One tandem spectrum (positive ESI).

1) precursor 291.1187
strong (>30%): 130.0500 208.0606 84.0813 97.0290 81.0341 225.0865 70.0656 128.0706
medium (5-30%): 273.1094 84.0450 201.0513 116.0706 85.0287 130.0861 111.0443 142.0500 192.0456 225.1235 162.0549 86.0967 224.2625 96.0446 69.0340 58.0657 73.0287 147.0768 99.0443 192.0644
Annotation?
Ion formula probably C11H19N2O7+. tR 21 s.
Fragment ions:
  m/z 58.0657 C3H8N+
  m/z 69.0340 C4H5O+
  m/z 70.0656 C4H8N+
  m/z 73.0287 C3H5O2+
  m/z 81.0341 C5H5O+
  m/z 84.0450 C4H6NO+
  m/z 84.0813 C5H10N+
  m/z 85.0287 C4H5O2+
  m/z 86.0967 C5H12N+
  m/z 96.0446 C5H6NO+
  m/z 97.0290 C5H5O2+
  m/z 99.0443 C5H7O2+
  m/z 111.0443 C6H7O2+
  m/z 116.0706 C5H10NO2+
  m/z 128.0706 C6H10NO2+
  m/z 130.0500 C5H8NO3+
  m/z 130.0861 C6H12NO2+
  m/z 142.0500 C6H8NO3+
  m/z 147.0768 C5H11N2O3+
  m/z 162.0549 C9H8NO2+
  m/z 201.0513 C7H9N2O5+ (C4H10O2 lost)
  m/z 208.0606 C10H10NO4+ (CH9NO3 lost)
  m/z 225.0865 C10H13N2O4+ (CH6O3 lost)
  m/z 273.1094 C11H17N2O6+ (H2O lost)

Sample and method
Listed for the study as a whole: Botrytis cinerea, Bacillus subtilis
Mass spectrometer: Q Exactive HF
Method: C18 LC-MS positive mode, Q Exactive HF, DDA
Title: Botrytis-Bacillus - Interaction
